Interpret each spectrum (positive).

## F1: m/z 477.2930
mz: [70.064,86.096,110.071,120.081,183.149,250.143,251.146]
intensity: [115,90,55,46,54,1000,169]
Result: Small ions: 110.071 C5H8N3+, 86.096 C5H12N+. It comes off at 7.6 min.

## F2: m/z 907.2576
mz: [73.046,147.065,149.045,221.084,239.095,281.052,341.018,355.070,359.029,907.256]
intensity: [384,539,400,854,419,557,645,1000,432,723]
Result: Small ions: 149.045 C5H9O5+, 147.065 C6H11O4+. It comes off at 22.2 min.

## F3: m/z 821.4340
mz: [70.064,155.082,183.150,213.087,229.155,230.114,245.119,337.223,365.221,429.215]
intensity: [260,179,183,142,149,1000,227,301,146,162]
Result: Small ions: 155.082 C7H11N2O2+. It comes off at 7.5 min.

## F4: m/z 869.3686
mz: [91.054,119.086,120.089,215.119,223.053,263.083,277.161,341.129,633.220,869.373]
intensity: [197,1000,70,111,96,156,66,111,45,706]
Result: Small ions: 119.086 C9H11+, 91.054 C7H7+. It comes off at 19.5 min.

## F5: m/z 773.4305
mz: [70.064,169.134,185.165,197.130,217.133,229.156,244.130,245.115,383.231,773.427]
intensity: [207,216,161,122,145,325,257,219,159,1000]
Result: Small ions: 169.134 C9H17N2O+. It comes off at 7.5 min.

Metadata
Organism: Burkholderia
Instrument: impact
Extract: solid-phase extraction
Medium: LB
Time: 24 h
Strain: Burkholderia dolosa AU1058
Project: Burkholderia trimethoprim LB
Tags: Burkholderia, Trimethoprim
Accession: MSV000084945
